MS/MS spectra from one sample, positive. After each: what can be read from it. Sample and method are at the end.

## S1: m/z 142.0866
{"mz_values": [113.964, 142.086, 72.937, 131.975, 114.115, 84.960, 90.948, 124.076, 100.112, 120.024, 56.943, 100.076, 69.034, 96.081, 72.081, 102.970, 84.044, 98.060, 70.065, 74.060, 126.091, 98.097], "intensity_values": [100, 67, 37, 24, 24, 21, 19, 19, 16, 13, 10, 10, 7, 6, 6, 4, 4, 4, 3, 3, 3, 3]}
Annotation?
Tentative composition C7H12NO2+. Some main peaks are unassigned, so the spectrum may be mixed. It comes off at 33 s.

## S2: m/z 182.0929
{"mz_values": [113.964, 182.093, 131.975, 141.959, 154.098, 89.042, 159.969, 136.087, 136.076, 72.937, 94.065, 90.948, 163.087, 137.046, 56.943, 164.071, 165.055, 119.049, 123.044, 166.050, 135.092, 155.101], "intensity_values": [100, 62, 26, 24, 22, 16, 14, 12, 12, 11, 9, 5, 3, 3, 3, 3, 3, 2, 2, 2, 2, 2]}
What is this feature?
Tentative composition C8H12N3O2+. This spectrum alone may not be enough to confirm it. Some main peaks are unassigned, so the spectrum may be mixed. It comes off at 28 s.

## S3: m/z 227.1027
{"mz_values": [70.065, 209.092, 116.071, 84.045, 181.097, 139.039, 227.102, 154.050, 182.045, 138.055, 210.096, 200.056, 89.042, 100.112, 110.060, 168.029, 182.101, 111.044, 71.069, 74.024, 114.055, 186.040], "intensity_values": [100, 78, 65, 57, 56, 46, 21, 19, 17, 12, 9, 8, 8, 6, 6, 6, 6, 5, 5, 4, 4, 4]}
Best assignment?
[M+H]+ of C10H14N2O4; a weak lead is Cyclo(Pro-Glu), O=C(O)CCC1NC(=O)C2CCCN2C1=O or something close to it. Likely class: Carboxylic acids and derivatives. It comes off at 34 s.
Candidates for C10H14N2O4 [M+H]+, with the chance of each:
  Cyclo(Pro-Glu), O=C(O)CCC1NC(=O)C2CCCN2C1=O, p=0.58
  CC(C(=O)O)N1CC(=O)N2CCCC2C1=O, p=0.04
  something else, p=0.38
Peaks:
  70.065 = C4H8N+ (loss of C6H7NO4)
  74.024 = C2H4NO2+ (loss of C8H11NO2)
  84.045 = C4H6NO+ (loss of C6H9NO3)
  110.060 = C6H8NO+ (loss of C4H7NO3)
  111.044 = C6H7O2+ (loss of C4H8N2O2)
  114.055 = C5H8NO2+ (loss of C5H7NO2)
  116.071 = C5H10NO2+ (loss of C5H5NO2)
  138.055 = C7H8NO2+ (loss of C3H7NO2)
  139.039 = C7H7O3+ (loss of C3H8N2O)
  154.050 = C7H8NO3+ (loss of C3H7NO)
  168.029 = C7H6NO4+ (loss of C3H9N)
  181.097 = C9H13N2O2+ (loss of CH2O2)
  182.045 = C8H8NO4+ (loss of C2H7N)
  209.092 = C10H13N2O3+ (loss of H2O)
  227.102 = C10H15N2O4+ (precursor)

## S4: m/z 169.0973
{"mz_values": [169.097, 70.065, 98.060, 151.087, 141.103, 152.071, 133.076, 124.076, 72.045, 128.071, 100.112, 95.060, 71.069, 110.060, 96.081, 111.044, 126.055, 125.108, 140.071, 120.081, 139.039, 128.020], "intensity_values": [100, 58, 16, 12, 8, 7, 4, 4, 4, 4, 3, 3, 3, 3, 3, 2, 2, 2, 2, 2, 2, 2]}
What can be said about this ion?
Tentatively Cyclo(-Ala-Pro), CC1N=C(O)C2CCCN2C1=O (C8H12N2O2, [M+H]+). Likely class: Carboxylic acids and derivatives. It comes off at 29 s.
Candidates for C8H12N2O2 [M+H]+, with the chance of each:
  Cyclo(-Ala-Pro), CC1N=C(O)C2CCCN2C1=O, p=0.68
  something else, p=0.32
Peaks:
  70.065 = C4H8N+ (loss of C4H5NO2)
  72.045 = C3H6NO+ (loss of C5H7NO)
  95.060 = C5H7N2+ (loss of C3H6O2)
  96.081 = C6H10N+ (loss of C2H3NO2)
  98.060 = C5H8NO+ (loss of C3H5NO)
  110.060 = C6H8NO+ (loss of C2H5NO)
  124.076 = C7H10NO+ (loss of CH3NO)
  128.071 = C6H10NO2+ (loss of C2H3N)
  133.076 = C8H9N2+ (loss of 2 H2O)
  141.103 = C7H13N2O+ (loss of CO)
  151.087 = C8H11N2O+ (loss of H2O)
  152.071 = C8H10NO2+ (loss of NH3)
  169.097 = C8H13N2O2+ (precursor)

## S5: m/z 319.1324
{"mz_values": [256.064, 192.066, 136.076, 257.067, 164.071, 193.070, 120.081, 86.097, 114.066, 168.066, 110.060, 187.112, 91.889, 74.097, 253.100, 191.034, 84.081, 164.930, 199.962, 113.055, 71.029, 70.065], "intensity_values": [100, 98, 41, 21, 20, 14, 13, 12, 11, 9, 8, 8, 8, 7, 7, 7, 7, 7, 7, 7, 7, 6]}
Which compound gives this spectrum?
Small ions: 168.066 C8H10NO3+, 136.076 C8H10NO+, 120.081 C8H10N+, 114.066 C4H8N3O+, 110.060 C6H8NO+, 86.097 C5H12N+, 84.081 C5H10N+, 74.097 C4H12N+, 70.065 C4H8N+. Formula candidates: C13H23N2O5S+ 0.15. It comes off at 34 s.

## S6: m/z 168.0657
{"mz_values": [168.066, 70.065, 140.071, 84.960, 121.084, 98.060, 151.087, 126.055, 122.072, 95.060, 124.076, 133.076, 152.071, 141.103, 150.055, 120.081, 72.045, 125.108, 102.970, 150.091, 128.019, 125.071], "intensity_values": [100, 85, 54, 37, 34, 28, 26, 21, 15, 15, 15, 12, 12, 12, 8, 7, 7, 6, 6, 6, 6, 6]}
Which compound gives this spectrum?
Composition C8H10NO3+; not identified further. A better scan would help confirm this. It comes off at 29 s.
Peaks:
  70.065 = C4H8N+ (loss of C4H2O3)
  72.045 = C3H6NO+ (loss of C5H4O2)
  98.060 = C5H8NO+ (loss of C3H2O2)
  124.076 = C7H10NO+ (loss of CO2)
  126.055 = C6H8NO2+ (loss of C2H2O)
  140.071 = C7H10NO2+ (loss of CO)
  150.055 = C8H8NO2+ (loss of H2O)
  168.066 = C8H10NO3+ (precursor)

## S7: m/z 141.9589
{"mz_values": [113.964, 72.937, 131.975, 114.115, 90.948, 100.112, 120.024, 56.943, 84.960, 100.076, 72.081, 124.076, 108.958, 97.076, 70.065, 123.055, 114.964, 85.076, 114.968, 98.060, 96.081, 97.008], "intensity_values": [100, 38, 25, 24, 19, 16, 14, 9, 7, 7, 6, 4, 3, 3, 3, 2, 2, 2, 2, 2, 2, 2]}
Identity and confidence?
Reads as inorganic or metal-containing ion. It comes off at 30 s.

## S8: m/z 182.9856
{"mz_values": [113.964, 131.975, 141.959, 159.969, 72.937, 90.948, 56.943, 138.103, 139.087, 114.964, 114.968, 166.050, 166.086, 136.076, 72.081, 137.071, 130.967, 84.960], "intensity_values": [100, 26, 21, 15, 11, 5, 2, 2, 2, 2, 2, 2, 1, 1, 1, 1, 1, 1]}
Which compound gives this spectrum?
Reads as inorganic or metal-containing ion. It comes off at 33 s.

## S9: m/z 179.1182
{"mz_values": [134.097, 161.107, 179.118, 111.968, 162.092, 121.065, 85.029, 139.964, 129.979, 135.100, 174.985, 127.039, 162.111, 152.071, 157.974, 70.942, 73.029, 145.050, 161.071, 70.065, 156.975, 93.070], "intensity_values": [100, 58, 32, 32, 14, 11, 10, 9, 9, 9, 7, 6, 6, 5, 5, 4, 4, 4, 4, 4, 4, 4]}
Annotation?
Tentative composition C10H15N2O+. This ion alone may not settle the call. It comes off at 35 s.
Peaks:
  121.065 = C8H9O+ (loss of C2H6N2)
  134.097 = C9H12N+ (loss of CH3NO)
  161.107 = C10H13N2+ (loss of H2O)
  162.092 = C10H12NO+ (loss of NH3)
  179.118 = C10H15N2O+ (precursor)

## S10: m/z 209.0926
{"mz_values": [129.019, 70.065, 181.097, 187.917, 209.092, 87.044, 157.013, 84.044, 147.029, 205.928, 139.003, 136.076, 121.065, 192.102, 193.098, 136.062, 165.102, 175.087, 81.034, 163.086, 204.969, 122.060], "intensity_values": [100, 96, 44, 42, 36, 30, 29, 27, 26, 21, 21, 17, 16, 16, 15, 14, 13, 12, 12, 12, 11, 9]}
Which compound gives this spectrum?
Tentative composition C10H13N2O3+. It comes off at 36 s.

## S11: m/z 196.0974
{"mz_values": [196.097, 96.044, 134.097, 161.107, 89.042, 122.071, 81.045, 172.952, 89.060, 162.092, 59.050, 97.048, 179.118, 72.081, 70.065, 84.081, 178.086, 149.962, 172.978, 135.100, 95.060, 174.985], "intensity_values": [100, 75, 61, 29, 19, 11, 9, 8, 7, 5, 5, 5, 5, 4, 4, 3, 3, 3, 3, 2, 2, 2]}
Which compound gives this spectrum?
Tentative composition C10H14NO3+. It comes off at 34 s.
Peaks:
  59.050 = C3H7O+ (loss of C7H7NO2)
  70.065 = C4H8N+ (loss of C6H6O3)
  72.081 = C4H10N+ (loss of C6H4O3)
  89.060 = C4H9O2+ (loss of C6H5NO)
  96.044 = C5H6NO+ (loss of C5H8O2)
  134.097 = C9H12N+ (loss of CH2O3)
  196.097 = C10H14NO3+ (precursor)

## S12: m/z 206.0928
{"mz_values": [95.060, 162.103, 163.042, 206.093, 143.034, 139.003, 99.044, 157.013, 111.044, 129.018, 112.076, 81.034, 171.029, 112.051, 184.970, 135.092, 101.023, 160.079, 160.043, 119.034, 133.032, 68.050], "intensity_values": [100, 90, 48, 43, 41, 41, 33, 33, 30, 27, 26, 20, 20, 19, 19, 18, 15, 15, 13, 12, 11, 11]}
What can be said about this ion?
Mass differences fit CO2 to 162.103. Small ions: 162.103 C9H12N3+, 135.092 C8H11N2+, 112.076 C6H10NO+, 112.051 C4H6N3O+, 111.044 C6H7O2+, 99.044 C5H7O2+, 95.060 C5H7N2+, 81.034 C5H5O+, 68.050 C4H6N+. It comes off at 27 s.

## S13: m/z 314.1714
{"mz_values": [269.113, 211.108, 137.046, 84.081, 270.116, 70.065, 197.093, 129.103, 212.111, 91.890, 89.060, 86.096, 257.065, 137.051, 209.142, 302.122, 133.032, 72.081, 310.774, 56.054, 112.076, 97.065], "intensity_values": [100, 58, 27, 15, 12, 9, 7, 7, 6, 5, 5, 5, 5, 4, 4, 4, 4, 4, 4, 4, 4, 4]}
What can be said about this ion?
Tentative composition C14H24N3O5+. It comes off at 32 s.
Peaks:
  70.065 = C4H8N+
  84.081 = C5H10N+
  86.096 = C5H12N+
  89.060 = C4H9O2+
  129.103 = C6H13N2O+ (loss of C8H11NO4)
  137.046 = C7H7NO2+•
  197.093 = C9H13N2O3+ (loss of C5H11NO2)
  211.108 = C10H15N2O3+ (loss of C4H9NO2)
  269.113 = C12H17N2O5+ (loss of C2H7N)

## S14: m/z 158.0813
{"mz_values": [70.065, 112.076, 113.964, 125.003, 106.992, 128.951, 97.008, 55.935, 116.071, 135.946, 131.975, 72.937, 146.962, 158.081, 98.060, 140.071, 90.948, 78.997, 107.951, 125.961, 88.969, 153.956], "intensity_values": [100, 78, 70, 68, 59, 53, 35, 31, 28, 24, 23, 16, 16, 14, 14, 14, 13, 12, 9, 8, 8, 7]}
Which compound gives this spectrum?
[M+H]+ of C7H11NO3, probably N-acetylproline, CC(=O)N1CCCC1C(=O)O. Some main peaks are unassigned, so the spectrum may be mixed. It comes off at 31 s.

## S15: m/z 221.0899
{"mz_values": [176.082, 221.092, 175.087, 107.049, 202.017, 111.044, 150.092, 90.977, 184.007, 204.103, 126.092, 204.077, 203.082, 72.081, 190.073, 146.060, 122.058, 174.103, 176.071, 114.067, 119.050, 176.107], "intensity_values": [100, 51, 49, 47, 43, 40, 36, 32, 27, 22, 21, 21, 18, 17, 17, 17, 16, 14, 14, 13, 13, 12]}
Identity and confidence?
Ion C11H13N2O3+, likely [M+H]+ of C11H12N2O3; structure open. It comes off at 31 s.

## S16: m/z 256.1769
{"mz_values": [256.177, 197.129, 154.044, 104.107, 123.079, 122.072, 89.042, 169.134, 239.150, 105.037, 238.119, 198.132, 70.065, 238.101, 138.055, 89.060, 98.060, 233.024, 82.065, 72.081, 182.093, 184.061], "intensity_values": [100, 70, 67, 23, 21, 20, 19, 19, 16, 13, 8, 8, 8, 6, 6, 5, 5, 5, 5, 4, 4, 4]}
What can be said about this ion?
Tentative composition C11H22N5O2+. A better scan would help confirm this. It comes off at 27 s.
Peaks:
  70.065 = C4H8N+ (loss of C7H14N4O2)
  72.081 = C4H10N+ (loss of C7H12N4O2)
  82.065 = C5H8N+ (loss of C6H14N4O2)
  98.060 = C5H8NO+ (loss of C6H14N4O)
  104.107 = C5H14NO+ (loss of C6H8N4O)
  122.072 = C6H8N3+ (loss of C5H14N2O2)
  123.079 = C6H9N3+•
  138.055 = C7H8NO2+ (loss of C4H14N4)
  169.134 = C9H17N2O+ (loss of C2H5N3O)
  182.093 = C8H12N3O2+ (loss of C3H10N2)
  197.129 = C10H17N2O2+ (loss of CH5N3)
  239.150 = C11H19N4O2+ (loss of NH3)
  256.177 = C11H22N5O2+ (precursor)

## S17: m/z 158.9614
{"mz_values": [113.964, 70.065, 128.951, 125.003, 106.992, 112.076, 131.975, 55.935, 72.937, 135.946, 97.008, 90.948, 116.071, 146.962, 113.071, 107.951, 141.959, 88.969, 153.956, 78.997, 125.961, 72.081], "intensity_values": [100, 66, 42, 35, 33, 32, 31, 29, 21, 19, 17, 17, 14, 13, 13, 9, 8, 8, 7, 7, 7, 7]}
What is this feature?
Reads as inorganic or metal-containing ion. It comes off at 29 s.

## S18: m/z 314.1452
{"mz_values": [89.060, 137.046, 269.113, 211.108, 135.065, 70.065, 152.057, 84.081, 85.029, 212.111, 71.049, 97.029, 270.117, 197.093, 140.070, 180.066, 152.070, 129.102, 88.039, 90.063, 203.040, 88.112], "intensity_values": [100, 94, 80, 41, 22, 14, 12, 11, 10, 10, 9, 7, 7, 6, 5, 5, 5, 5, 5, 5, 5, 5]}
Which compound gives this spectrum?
Composition C11H24NO9+; not identified further. A better scan would help confirm this. It comes off at 28 s.

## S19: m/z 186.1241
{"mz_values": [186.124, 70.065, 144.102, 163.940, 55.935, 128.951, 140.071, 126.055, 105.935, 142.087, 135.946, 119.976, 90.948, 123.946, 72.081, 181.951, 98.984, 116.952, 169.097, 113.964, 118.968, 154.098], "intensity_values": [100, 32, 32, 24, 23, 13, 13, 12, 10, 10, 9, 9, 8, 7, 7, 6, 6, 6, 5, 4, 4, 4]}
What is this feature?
Ion C8H16N3O2+, likely [M+H]+ of C8H15N3O2; structure open. It comes off at 35 s.

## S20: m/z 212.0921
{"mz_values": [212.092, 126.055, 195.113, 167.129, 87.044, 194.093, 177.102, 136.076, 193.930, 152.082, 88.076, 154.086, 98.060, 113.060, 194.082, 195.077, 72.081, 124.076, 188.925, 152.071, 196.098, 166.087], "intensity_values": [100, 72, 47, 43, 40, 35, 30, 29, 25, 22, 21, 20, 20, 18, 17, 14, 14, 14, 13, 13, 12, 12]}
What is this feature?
Ion C10H14NO4+, likely [M+H]+ of C10H13NO4; structure open. It comes off at 32 s.
Peaks:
  72.081 = C4H10N+ (loss of C6H4O4)
  87.044 = C4H7O2+ (loss of C6H7NO2)
  88.076 = C4H10NO+ (loss of C6H4O3)
  98.060 = C5H8NO+ (loss of C5H6O3)
  113.060 = C6H9O2+ (loss of C4H5NO2)
  124.076 = C7H10NO+ (loss of C3H4O3)
  126.055 = C6H8NO2+ (loss of C4H6O2)
  136.076 = C8H10NO+ (loss of C2H4O3)
  152.071 = C8H10NO2+ (loss of C2H4O2)
  154.086 = C8H12NO2+ (loss of C2H2O2)
  166.087 = C9H12NO2+ (loss of CH2O2)
  194.082 = C10H12NO3+ (loss of H2O)
  212.092 = C10H14NO4+ (precursor)

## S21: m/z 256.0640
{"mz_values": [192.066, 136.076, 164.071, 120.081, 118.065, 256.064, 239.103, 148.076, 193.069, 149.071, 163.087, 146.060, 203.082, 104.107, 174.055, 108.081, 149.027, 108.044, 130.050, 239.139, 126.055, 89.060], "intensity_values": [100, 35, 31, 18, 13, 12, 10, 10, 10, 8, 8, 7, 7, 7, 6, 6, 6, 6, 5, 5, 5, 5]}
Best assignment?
Formula candidates: C11H14NO4S+ 0.53. Top candidate: [M+H]+ of C11H13NO4S. If C11H14NO4S+: assigned ions: 192.066 C10H10NO3+, 174.055 C10H8NO2+, 164.071 C9H10NO2+, 149.027 C5H9O3S+, 148.076 C9H10NO+, 146.060 C9H8NO+, 136.076 C8H10NO+, 130.050 C5H8NO3+, 126.055 C6H8NO2+, 120.081 C8H10N+, 118.065 C8H8N+, 108.081 C7H10N+, 108.044 C6H6NO+, 89.060 C4H9O2+. It comes off at 33 s.

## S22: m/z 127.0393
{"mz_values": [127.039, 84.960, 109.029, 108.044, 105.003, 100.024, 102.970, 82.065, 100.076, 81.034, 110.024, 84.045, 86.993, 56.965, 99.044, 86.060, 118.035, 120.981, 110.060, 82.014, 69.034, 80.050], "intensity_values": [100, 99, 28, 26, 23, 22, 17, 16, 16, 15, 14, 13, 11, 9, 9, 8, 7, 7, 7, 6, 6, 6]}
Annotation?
Composition C6H7O3+; not identified further. It comes off at 28 s.

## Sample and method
Organism or sample type: Mus musculus
Acquired on: Q Exactive
Sample metadata: a blank or control run
Run details: material: feces
Study: Mono-Colonized GF Reporter Mice
Tags: Germ-free, Mouse
